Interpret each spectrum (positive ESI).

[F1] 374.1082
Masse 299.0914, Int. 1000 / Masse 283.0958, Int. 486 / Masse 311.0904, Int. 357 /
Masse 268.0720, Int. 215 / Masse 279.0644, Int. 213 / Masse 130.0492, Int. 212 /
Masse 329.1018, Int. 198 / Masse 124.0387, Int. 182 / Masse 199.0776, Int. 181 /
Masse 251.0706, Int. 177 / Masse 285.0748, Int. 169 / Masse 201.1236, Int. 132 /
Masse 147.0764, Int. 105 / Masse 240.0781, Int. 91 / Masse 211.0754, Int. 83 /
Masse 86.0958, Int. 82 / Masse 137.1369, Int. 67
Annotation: Composition C15H20NO10+; not identified further. A better scan would help confirm this. Some main peaks are unassigned, so the spectrum may be mixed. Observed at 178 s.

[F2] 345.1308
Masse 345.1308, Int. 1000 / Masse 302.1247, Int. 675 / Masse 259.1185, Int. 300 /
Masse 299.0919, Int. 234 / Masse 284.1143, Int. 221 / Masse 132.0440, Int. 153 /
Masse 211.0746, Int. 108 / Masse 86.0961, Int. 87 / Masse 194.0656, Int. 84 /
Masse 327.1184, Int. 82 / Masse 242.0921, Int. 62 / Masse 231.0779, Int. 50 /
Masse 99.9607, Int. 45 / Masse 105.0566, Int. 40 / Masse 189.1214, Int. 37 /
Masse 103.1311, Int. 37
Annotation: Likely calcium adduct ion: CaC11H26N2O6Na+. (p = 0.56). Observed at 185 s.

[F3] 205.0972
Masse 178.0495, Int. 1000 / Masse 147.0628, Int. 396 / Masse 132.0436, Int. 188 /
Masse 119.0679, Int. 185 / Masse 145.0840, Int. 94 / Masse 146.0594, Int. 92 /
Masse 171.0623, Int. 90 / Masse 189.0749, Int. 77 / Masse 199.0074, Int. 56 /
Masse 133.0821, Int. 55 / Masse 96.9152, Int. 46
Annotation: Composition C11H13N2O2+; not identified further. A better scan would help confirm this. Some main peaks are unassigned, so the spectrum may be mixed. Observed at 201 s.

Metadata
Organism: Sorghum bicolor
Mass spectrometer: Orbitrap Fusion
Preparation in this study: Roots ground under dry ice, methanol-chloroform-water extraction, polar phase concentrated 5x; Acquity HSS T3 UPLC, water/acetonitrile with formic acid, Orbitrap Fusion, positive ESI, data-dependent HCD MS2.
Sample metadata: strain: accession PI29; material: root; method: HSS T3 reversed-phase LC, positive ESI, Orbitrap Fusion
Study: Sorghum Root Metabolomics
Keywords: Sorghum, root, plant
